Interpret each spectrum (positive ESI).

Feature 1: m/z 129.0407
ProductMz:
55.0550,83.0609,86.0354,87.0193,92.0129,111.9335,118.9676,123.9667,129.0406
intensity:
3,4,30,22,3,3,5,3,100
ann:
-,-,-,C2H3N2O2+ loss of CH2N2,-,-,-,-,C3H5N4O2+ (precursor)
Interpretation: Tentatively Terbuthylazine-TP MT24 (LM1), Nc1nc(O)nc(O)n1 or a related isomer (C3H4N4O2, [M+H]+). Estimated probability 0.62. It comes off at 7.4 min.
Possible structures for C3H4N4O2 [M+H]+ (probability): Terbuthylazine-TP MT24 (LM1), Nc1nc(O)nc(O)n1, p=0.26; N=c1nc(O)ncn1O (in silico), p=0.03; none of these, p=0.71

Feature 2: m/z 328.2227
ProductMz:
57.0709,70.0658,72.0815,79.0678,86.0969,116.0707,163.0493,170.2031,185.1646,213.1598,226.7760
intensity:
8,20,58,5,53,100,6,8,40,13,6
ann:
C4H9+,C4H8N+,C4H10N+,-,C5H12N+,C5H10NO2+,-,-,C10H21N2O+,C11H21N2O2+,-
Interpretation: Tentatively Leu-Val-Pro, CC(C)CC(N)C(=O)NC(C(=O)N1CCCC1C(=O)O)C(C)C or a related isomer (C16H29N3O4, [M+H]+). Likely class: Carboxylic acids and derivatives. Estimated probability 0.52. It comes off at 7.5 min.
Possible structures for C16H29N3O4 [M+H]+ (probability): Ile-Val-Pro, CCC(C)C(N)C(=O)NC(C(=O)N1CCCC1C(=O)O)C(C)C, p=0.10; Val-Ile-Pro, CCC(C)C(NC(=O)C(N)C(C)C)C(=O)N1CCCC1C(=O)O, p=0.08; Leu-Val-Pro, CC(C)CC(N)C(=O)NC(C(=O)N1CCCC1C(=O)O)C(C)C, p=0.06; Val-Leu-Pro, CC(C)CC(NC(=O)C(N)C(C)C)C(=O)N1CCCC1C(=O)O, p=0.04; none of these, p=0.72

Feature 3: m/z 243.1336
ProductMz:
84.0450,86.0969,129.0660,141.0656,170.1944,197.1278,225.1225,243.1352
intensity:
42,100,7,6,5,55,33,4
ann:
C4H6NO+,C5H12N+,C5H9N2O2+,C6H9N2O2+,-,-,-,C11H19N2O4+ (precursor)
Interpretation: C11H19N2O4+; most likely C11H18N2O4 as [M+H]+. No structure assigned. Likely class: Carboxylic acids and derivatives. Estimated probability 0.84. It comes off at 7.5 min.
Possible structures for C11H18N2O4 [M+H]+ (probability): 3-(5-butan-2-yl-3,6-dioxopiperazin-2-yl)propanoic acid, CCC(C)C1NC(=O)C(CCC(=O)O)NC1=O, p=0.04; PyroglutamylIsoleucine, CCC(C)C(NC(=O)C1CCC(=O)N1)C(=O)O, p=0.04; Pyroglutamylleucine, CC(C)CC(NC(=O)C1CCC(=O)N1)C(=O)O, p=0.04; none of these, p=0.88

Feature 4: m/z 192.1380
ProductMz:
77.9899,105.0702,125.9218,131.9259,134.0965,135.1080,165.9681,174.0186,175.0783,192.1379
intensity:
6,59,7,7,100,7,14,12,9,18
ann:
-,C8H9+ loss of C4H9NO,-,-,C9H12N+ loss of C3H6O,-,-,-,-,C12H18NO+ (precursor)
Interpretation: [M+H]+ of C12H17NO; best candidate, uncertain: 4-(2-phenylethylamino)butan-2-one, CC(=O)CCNCCc1ccccc1. Likely class: Benzene and substituted derivatives. Estimated probability 0.64. It comes off at 7.5 min.
Possible structures for C12H17NO [M+H]+ (probability): 4-(2-phenylethylamino)butan-2-one, CC(=O)CCNCCc1ccccc1, p=0.64; none of these, p=0.36

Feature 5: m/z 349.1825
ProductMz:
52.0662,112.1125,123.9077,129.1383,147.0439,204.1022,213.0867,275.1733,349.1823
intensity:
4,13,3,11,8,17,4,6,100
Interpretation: The ion is C14H30NaO8+. This ion alone may not settle the call. It comes off at 7.6 min.

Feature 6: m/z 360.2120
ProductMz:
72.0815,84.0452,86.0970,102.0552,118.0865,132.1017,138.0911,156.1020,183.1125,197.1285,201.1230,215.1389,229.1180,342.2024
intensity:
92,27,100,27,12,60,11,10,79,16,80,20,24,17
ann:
C4H10N+,C4H6NO+,C5H12N+,C4H8NO2+,C5H12NO2+,C6H14NO2+,C8H12NO+,C8H14NO2+,C9H15N2O2+,C10H17N2O2+,C9H17N2O3+,C10H19N2O3+,C10H17N2O4+,C16H28N3O5+ loss of H2O
Interpretation: Tentatively Glu-Val-Leu, CC(C)CC(NC(=O)C(NC(=O)C(N)CCC(=O)O)C(C)C)C(=O)O or a related isomer (C16H29N3O6, [M+H]+). Likely class: Polypeptides. Estimated probability 0.52. It comes off at 7.6 min.
Possible structures for C16H29N3O6 [M+H]+ (probability): Glu-Val-Ile, CCC(C)C(NC(=O)C(NC(=O)C(N)CCC(=O)O)C(C)C)C(=O)O, p=0.30; Glu-Val-Leu, CC(C)CC(NC(=O)C(NC(=O)C(N)CCC(=O)O)C(C)C)C(=O)O, p=0.10; none of these, p=0.60

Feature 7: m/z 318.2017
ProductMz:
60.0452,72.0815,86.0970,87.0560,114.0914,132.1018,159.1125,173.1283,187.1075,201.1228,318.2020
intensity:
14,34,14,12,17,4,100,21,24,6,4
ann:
C2H6NO+,C4H10N+,C5H12N+,C3H7N2O+,C6H12NO+,C6H14NO2+,C7H15N2O2+,C8H17N2O2+,C8H15N2O3+,-,C14H28N3O5+ (precursor)
Interpretation: Tentatively Ser-Val-Leu, CC(C)CC(NC(=O)C(NC(=O)C(N)CO)C(C)C)C(=O)O or a related isomer (C14H27N3O5, [M+H]+). Likely class: Carboxylic acids and derivatives. Estimated probability 0.52. It comes off at 7.6 min.
Possible structures for C14H27N3O5 [M+H]+ (probability): Ser-Val-Ile, CCC(C)C(NC(=O)C(NC(=O)C(N)CO)C(C)C)C(=O)O, p=0.20; Ser-Val-Leu, CC(C)CC(NC(=O)C(NC(=O)C(N)CO)C(C)C)C(=O)O, p=0.15; Ser-Leu-Val, CC(C)CC(NC(=O)C(N)CO)C(=O)NC(C(=O)O)C(C)C, p=0.07; none of these, p=0.58

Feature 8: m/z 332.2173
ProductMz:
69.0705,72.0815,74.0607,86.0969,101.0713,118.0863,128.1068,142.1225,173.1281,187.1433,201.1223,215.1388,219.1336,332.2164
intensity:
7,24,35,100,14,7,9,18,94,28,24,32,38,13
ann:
C5H9+,C4H10N+,C3H8NO+,C5H12N+,C4H9N2O+,C5H12NO2+,C7H14NO+,C8H16NO+,C8H17N2O2+,-,-,C10H19N2O3+,C9H19N2O4+,C15H30N3O5+ (precursor)
Interpretation: Tentatively Ile-Thr-Val, CCC(C)C(N)C(=O)NC(C(=O)NC(C(=O)O)C(C)C)C(C)O or a related isomer (C15H29N3O5, [M+H]+). Likely class: Polypeptides. Estimated probability 0.63. It comes off at 7.7 min.
Possible structures for C15H29N3O5 [M+H]+ (probability): Ile-Thr-Val, CCC(C)C(N)C(=O)NC(C(=O)NC(C(=O)O)C(C)C)C(C)O, p=0.63; Leu-Thr-Val, CC(C)CC(N)C(=O)NC(C(=O)NC(C(=O)O)C(C)C)C(C)O, p=0.04; none of these, p=0.33

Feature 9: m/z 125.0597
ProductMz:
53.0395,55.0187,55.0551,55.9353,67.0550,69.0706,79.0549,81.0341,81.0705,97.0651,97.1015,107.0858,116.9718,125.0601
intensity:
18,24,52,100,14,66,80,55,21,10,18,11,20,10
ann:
C4H5+ loss of C3H4O2,C3H3O+ loss of C4H6O,C4H7+ loss of C3H2O2,-,C5H7+ loss of C2H2O2,C5H9+ loss of C2O2,C6H7+ loss of CH2O2,C5H5O+ loss of C2H4O,C6H9+ loss of CO2,C6H9O+ loss of CO,-,-,-,C7H9O2+ (precursor)
Interpretation: The ion is C7H9O2+. Estimated probability 1.00. It comes off at 7.8 min.

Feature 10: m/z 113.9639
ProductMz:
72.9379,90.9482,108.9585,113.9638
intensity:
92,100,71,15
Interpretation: Likely iron adduct ion: FeC2H4NO+. Estimated probability 0.97. It comes off at 7.8 min.

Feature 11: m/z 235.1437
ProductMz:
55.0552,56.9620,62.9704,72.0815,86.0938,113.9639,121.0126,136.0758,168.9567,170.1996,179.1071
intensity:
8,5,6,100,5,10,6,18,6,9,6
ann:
C4H7+,-,-,C4H10N+,-,-,-,C8H10NO+ loss of C5H9NO,-,-,C11H15O2+ loss of C2H4N2
Interpretation: C13H19N2O2+; most likely C13H18N2O2 as [M+H]+. No structure assigned. Estimated probability 0.85. It comes off at 8.1 min.
Possible structures for C13H18N2O2 [M+H]+ (probability): N-(4-acetylphenyl)-2-amino-3-methylbutanamide, CC(=O)c1ccc(NC(=O)C(N)C(C)C)cc1, p=0.10; CC(C)C(N)C(=O)NC=Cc1ccc(O)cc1 (in silico), p=0.04; none of these, p=0.86

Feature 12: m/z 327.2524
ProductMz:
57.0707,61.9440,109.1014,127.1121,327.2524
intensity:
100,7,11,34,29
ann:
C4H9+,-,C8H13+,C8H15O+,C19H35O4+ (precursor)
Interpretation: Tentative composition C19H35O4+. It comes off at 8.1 min.

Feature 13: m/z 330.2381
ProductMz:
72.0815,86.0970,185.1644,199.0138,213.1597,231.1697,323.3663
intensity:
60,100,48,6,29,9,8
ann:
C4H10N+,C5H12N+,C10H21N2O+,-,C11H21N2O2+,-,-
Interpretation: C16H32N3O4+; most likely C16H31N3O4 as [M+H]+. No structure assigned. Estimated probability 0.98. It comes off at 8.1 min.
Possible structures for C16H31N3O4 [M+H]+ (probability): Leu-Val-Val, CC(C)CC(N)C(=O)NC(C(=O)NC(C(=O)O)C(C)C)C(C)C, p=0.11; Ile-Val-Val, CCC(C)C(N)C(=O)NC(C(=O)NC(C(=O)O)C(C)C)C(C)C, p=0.05; Val-Ile-Val, CCC(C)C(NC(=O)C(N)C(C)C)C(=O)NC(C(=O)O)C(C)C, p=0.05; Val-Leu-Val, CC(C)CC(NC(=O)C(N)C(C)C)C(=O)NC(C(=O)O)C(C)C, p=0.03; none of these, p=0.76

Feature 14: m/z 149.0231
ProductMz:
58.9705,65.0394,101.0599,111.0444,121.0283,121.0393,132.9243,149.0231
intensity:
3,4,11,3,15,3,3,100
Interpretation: The ion is C8H5O3+. May be an in-source fragment. It comes off at 8.1 min.

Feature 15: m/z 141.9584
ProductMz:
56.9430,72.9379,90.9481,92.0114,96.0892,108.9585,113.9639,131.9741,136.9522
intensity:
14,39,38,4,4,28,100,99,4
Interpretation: Reads as inorganic or metal-containing ion. Estimated probability 0.80. It comes off at 8.1 min.

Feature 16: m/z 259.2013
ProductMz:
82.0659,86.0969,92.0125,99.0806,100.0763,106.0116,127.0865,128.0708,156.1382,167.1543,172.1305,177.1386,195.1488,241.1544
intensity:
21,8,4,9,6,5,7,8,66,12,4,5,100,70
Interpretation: Fragments with one fitting formula: 167.1543 C10H19N2+, 128.0708 C6H10NO2+, 127.0865 C6H11N2O+, 100.0763 C5H10NO+, 99.0806 C6H11O+, 86.0969 C5H12N+. Formula: undetermined. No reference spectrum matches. It comes off at 8.1 min.

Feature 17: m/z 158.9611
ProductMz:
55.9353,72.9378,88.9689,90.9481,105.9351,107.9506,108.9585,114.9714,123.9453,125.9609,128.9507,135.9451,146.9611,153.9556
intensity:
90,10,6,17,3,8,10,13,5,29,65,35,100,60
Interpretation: Reads as inorganic or metal-containing ion. Estimated probability 0.80. It comes off at 8.2 min.

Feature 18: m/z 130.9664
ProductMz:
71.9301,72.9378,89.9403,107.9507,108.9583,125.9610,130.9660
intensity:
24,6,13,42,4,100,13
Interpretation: Reads as inorganic or metal-containing ion. Estimated probability 0.80. It comes off at 8.2 min.

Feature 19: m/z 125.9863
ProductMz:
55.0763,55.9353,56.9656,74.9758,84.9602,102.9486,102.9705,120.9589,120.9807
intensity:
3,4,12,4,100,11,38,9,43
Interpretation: Reads as inorganic or metal-containing ion. Estimated probability 0.80. It comes off at 8.2 min.

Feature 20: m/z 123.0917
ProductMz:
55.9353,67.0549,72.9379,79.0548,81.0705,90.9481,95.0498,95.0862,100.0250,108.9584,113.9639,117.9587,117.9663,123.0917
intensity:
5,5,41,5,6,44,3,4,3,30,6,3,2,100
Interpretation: Tentative composition C7H11N2+. May be an in-source fragment. Much of the strong signal is not assigned to this ion. It comes off at 8.2 min.

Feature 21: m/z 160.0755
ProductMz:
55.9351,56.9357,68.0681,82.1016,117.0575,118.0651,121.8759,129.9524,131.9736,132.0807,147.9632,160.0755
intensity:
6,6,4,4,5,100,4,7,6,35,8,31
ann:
-,-,-,-,-,C8H8N+ loss of C2H2O,-,-,-,C9H10N+ loss of CO,-,C10H10NO+ (precursor)
Interpretation: C10H10NO+; most likely C10H9NO as [M+H]+. No structure assigned. Likely class: Indoles and derivatives. Estimated probability 0.90. It comes off at 8.2 min.
Possible structures for C10H9NO [M+H]+ (probability): Indole-3-acetaldehyde, O=CCc1c[nH]c2ccccc12, p=0.14; none of these, p=0.86

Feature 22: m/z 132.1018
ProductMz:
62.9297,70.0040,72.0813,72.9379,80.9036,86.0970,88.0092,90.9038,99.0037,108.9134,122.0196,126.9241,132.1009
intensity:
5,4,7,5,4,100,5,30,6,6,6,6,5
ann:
-,-,C4H10N+ loss of C2H4O2,-,-,C5H12N+ loss of CH2O2,-,-,-,-,-,-,C6H14NO2+ (precursor)
Interpretation: Tentatively Leucine, CC(C)CC(N)C(=O)O or a related isomer (C6H13NO2, [M+H]+). Likely class: Carboxylic acids and derivatives. Estimated probability 0.56. It comes off at 8.2 min.
Possible structures for C6H13NO2 [M+H]+ (probability): Leucine, CC(C)CC(N)C(=O)O, p=0.56; Isoleucine, CCC(C)C(N)C(=O)O, p=0.10; none of these, p=0.34

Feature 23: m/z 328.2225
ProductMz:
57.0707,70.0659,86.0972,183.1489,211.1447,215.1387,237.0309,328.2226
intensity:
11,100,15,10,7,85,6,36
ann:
C4H9+,C4H8N+,C5H12N+,C10H19N2O+,C11H19N2O2+,C10H19N2O3+,-,C16H30N3O4+ (precursor)
Interpretation: Tentatively CCC(C)C(NC(=O)C1CCCN1C(=O)C(N)C(C)C)C(=O)O or a related isomer (C16H29N3O4, [M+H]+). Estimated probability 0.52. It comes off at 8.3 min.
Possible structures for C16H29N3O4 [M+H]+ (probability): Ile-Pro-Val, CCC(C)C(N)C(=O)N1CCCC1C(=O)NC(C(=O)O)C(C)C, p=0.28; Leu-Pro-Val, CC(C)CC(N)C(=O)N1CCCC1C(=O)NC(C(=O)O)C(C)C, p=0.10; CCC(C)C(NC(=O)C1CCCN1C(=O)C(N)C(C)C)C(=O)O, p=0.03; none of these, p=0.59

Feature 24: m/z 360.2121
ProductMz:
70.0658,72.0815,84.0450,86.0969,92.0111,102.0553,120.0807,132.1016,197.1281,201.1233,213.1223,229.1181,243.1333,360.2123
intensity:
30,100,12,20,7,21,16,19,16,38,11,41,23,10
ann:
C4H8N+,C4H10N+,C4H6NO+,C5H12N+,-,C4H8NO2+,C8H10N+,C6H14NO2+,C10H17N2O2+,C9H17N2O3+,-,C10H17N2O4+,-,C16H30N3O6+ (precursor)
Interpretation: C16H30N3O6+; most likely C16H29N3O6 as [M+H]+. No structure assigned. Estimated probability 0.95. It comes off at 8.3 min.
Possible structures for C16H29N3O6 [M+H]+ (probability): Val-Glu-Ile, CCC(C)C(NC(=O)C(CCC(=O)O)NC(=O)C(N)C(C)C)C(=O)O, p=0.07; Glu-Val-Ile, CCC(C)C(NC(=O)C(NC(=O)C(N)CCC(=O)O)C(C)C)C(=O)O, p=0.03; none of these, p=0.90

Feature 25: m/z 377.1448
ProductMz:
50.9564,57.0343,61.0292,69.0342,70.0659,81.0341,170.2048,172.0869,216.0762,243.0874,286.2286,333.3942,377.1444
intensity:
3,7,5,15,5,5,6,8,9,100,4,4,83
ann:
-,C3H5O+,C2H5O2+,C4H5O+,C4H8N+,C5H5O+,-,C10H10N3+,-,-,-,-,C17H21N4O6+ (precursor)
Interpretation: Likely Riboflavin, Cc1cc2nc3c(=O)[nH]c(=O)nc-3n(CC(O)C(O)C(O)CO)c2cc1C (C17H20N4O6, [M+H]+). Likely class: Pteridines and derivatives. Estimated probability 0.90. It comes off at 8.3 min.
Possible structures for C17H20N4O6 [M+H]+ (probability): Riboflavin, Cc1cc2nc3c(=O)[nH]c(=O)nc-3n(CC(O)C(O)C(O)CO)c2cc1C, p=0.90; none of these, p=0.10

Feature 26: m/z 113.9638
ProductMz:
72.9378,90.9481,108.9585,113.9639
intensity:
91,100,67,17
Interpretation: Likely iron adduct ion: FeC2H4NO+. Estimated probability 0.97. It comes off at 8.4 min.

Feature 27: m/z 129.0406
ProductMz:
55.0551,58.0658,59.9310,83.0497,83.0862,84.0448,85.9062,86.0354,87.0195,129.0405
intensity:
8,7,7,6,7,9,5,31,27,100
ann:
-,-,-,-,-,-,-,-,C2H3N2O2+ loss of CH2N2,C3H5N4O2+ (precursor)
Interpretation: Tentatively Terbuthylazine-TP MT24 (LM1), Nc1nc(O)nc(O)n1 or a related isomer (C3H4N4O2, [M+H]+). Likely class: Triazines. Estimated probability 0.64. It comes off at 8.5 min.
Possible structures for C3H4N4O2 [M+H]+ (probability): Terbuthylazine-TP MT24 (LM1), Nc1nc(O)nc(O)n1, p=0.45; N=c1nc(O)ncn1O (in silico), p=0.03; none of these, p=0.52

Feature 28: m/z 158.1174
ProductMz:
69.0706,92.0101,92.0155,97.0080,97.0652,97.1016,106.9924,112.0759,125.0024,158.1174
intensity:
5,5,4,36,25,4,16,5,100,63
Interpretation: Tentative composition C8H16NO2+. This ion alone may not settle the call. Much of the strong signal is not assigned to this ion. It comes off at 8.5 min.

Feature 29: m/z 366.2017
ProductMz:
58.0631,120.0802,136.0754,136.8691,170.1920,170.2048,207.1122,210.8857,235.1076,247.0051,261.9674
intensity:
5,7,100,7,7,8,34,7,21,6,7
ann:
-,C8H10N+,C8H10NO+,-,-,-,-,-,C12H15N2O3+,-,-
Interpretation: Tentative composition C18H28N3O5+. This spectrum alone may not be enough to confirm it. Estimated probability 0.67. It comes off at 8.5 min.

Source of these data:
Acquired on: Q Exactive
Method: iterative inclusion list acquisition
Material: sewage sludge
Study: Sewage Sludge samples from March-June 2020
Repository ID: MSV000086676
